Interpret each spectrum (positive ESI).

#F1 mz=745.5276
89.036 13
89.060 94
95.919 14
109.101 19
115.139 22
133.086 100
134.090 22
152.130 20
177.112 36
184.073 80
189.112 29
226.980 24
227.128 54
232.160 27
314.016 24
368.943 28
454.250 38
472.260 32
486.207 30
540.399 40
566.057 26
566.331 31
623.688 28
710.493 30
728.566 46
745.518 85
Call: Fragments with one fitting formula: 109.101 C8H13+, 89.060 C4H9O2+. Commonly read as 89.060 (polyethylene glycol unit), though other structures fit. RT = 181 s Collision energy 35.

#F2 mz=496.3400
71.085 14 C5H11+
73.028 10 C3H5O2+
85.101 25 C6H13+
86.096 19 C5H12N+
87.044 19 C4H7O2+
89.060 91
91.899 6
97.101 9 C7H13+
103.039 54 C4H7O3+
104.107 51 C5H14NO+
111.117 6 C8H15+
125.000 13 C2H6O4P+
131.070 9 C6H11O3+
133.086 69
149.023 7 C8H5O3+
163.097 13 C7H15O4+
177.112 16
184.073 99 C5H15NO4P+
194.199 8
199.079 6
227.200 11 C14H27O2+
241.216 47 C15H29O2+
273.937 6
283.175 100
297.154 18
479.357 17
485.841 8
496.339 25 C24H51NO7P+ precursor
Call: Ion formula C24H51NO7P+; adduct and structure open. (p = 0.98) The spectrum may be mixed. RT = 183 s Collision energy 35.

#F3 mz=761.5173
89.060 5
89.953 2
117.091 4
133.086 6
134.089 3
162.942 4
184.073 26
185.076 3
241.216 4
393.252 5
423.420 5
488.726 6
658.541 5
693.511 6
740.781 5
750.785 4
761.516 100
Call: Fragments with one fitting formula: 117.091 C6H13O2+, 89.060 C4H9O2+. Commonly read as 89.060 (polyethylene glycol unit), though other structures fit. RT = 199 s Collision energy 35.

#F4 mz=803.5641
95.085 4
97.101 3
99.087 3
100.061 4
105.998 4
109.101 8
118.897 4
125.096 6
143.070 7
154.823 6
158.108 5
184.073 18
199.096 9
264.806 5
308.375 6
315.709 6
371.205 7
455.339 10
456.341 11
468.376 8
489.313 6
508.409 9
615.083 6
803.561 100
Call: Fragments with one fitting formula: 143.070 C7H11O3+, 125.096 C8H13O+, 109.101 C8H13+, 97.101 C7H13+, 95.085 C7H11+. The spectrum may be mixed. RT = 200 s Collision energy 35.

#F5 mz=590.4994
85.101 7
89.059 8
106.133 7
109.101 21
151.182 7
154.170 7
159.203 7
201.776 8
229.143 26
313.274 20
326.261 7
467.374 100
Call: Fragments with one fitting formula: 109.101 C8H13+, 89.059 C4H9O2+, 85.101 C6H13+. Ranked ion formulas (unconfirmed): C33H68NO7+ 0.23. RT = 209 s Collision energy 35.

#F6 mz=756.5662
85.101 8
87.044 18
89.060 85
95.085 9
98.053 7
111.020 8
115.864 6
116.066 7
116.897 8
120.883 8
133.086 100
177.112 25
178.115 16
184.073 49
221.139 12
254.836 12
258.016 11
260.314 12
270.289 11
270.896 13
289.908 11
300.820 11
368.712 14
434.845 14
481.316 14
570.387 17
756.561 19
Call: Fragments with one fitting formula: 95.085 C7H11+, 89.060 C4H9O2+, 87.044 C4H7O2+, 85.101 C6H13+. Commonly read as 89.060 (polyethylene glycol unit), though other structures fit. RT = 209 s Collision energy 35.

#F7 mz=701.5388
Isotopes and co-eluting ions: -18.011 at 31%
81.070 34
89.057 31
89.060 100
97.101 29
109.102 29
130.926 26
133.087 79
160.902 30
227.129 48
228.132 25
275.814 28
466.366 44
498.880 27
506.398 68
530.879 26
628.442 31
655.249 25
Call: Fragments with one fitting formula: 109.102 C8H13+, 97.101 C7H13+, 89.060 C4H9O2+, 81.070 C6H9+. Commonly read as 89.060 (polyethylene glycol unit), though other structures fit. RT = 221 s Collision energy 35.

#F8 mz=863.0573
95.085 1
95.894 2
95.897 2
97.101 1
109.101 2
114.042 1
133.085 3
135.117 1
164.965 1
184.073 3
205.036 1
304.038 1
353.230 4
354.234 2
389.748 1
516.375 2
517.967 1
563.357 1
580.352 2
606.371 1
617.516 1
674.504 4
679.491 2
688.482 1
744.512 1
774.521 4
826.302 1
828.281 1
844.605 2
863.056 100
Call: Fragments with one fitting formula: 135.117 C10H15+, 109.101 C8H13+, 97.101 C7H13+, 95.085 C7H11+. RT = 228 s Collision energy 35.

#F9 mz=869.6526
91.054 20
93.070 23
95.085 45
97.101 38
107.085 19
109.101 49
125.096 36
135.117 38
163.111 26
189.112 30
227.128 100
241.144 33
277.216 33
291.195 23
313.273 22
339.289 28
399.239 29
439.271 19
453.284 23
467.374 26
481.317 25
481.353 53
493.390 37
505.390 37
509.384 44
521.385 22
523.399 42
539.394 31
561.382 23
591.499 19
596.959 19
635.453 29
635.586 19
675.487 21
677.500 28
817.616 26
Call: Fragments with one fitting formula: 135.117 C10H15+, 125.096 C8H13O+, 109.101 C8H13+, 107.085 C8H11+, 97.101 C7H13+, 95.085 C7H11+, 93.070 C7H9+, 91.054 C7H7+. Commonly read as 91.054 (benzyl or tropylium), though other structures fit. The spectrum may be mixed. RT = 230 s Collision energy 35.

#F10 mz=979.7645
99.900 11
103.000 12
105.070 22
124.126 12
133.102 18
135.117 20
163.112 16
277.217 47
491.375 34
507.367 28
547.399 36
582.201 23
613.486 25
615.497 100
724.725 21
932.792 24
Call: Fragments with one fitting formula: 163.112 C11H15O+, 135.117 C10H15+, 105.070 C8H9+. RT = 235 s Collision energy 35.

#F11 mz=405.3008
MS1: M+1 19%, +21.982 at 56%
71.085 91 C5H11+
85.101 26 C6H13+
149.023 100 C8H5O3+
Call: [M+H]+ of C25H40O4; a weak lead is 2-O-(6-methylheptyl) 1-O-nonyl benzene-1,2-dicarboxylate, CCCCCCCCCOC(=O)c1ccccc1C(=O)OCCCCCC(C)C or something close to it. (p = 0.52). RT = 241 s Collision energy 35.

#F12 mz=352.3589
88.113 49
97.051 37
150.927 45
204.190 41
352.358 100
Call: Best ion formula, uncertain: C23H46NO+. This scan alone may not settle the call. RT = 244 s Collision energy 35.

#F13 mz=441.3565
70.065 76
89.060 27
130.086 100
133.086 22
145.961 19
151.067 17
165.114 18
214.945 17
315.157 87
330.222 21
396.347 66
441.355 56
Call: Fragments with one fitting formula: 130.086 C6H12NO2+, 89.060 C4H9O2+, 70.065 C4H8N+. Commonly read as 89.060 (polyethylene glycol unit), 70.065 (proline immonium), though other structures fit. RT = 246 s Collision energy 35.

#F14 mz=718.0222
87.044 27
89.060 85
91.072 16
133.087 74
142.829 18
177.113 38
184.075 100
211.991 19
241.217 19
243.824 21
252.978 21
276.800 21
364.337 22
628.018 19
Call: Fragments with one fitting formula: 89.060 C4H9O2+, 87.044 C4H7O2+. Commonly read as 89.060 (polyethylene glycol unit), though other structures fit. The spectrum may be mixed. RT = 253 s Collision energy 35.

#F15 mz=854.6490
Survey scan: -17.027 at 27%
109.101 4 C8H13+
127.148 15 C9H19+
149.023 100 C8H5O3+
167.034 7 C8H7O4+
227.128 4 C12H19O4+
275.164 14 C17H23O3+
293.175 25 C17H25O4+
383.244 5 C21H35O6+
419.317 63 C26H43O4+
419.345 4
493.390 4
Call: C52H88NO8+; most likely C26H42O4 as [2M+NH4]+. No structure assigned. This ion alone may not settle the call. (p = 0.72). RT = 261 s Collision energy 35.

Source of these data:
Species: Homo sapiens
Instrument: Obitrap ID-X Tribrid
Material: tibial bone
Decomposition stage: Fresh
Time: 2-10 days (fresh, pre-placement)
Method: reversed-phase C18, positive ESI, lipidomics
Clinical group: deceased body donor
Dataset: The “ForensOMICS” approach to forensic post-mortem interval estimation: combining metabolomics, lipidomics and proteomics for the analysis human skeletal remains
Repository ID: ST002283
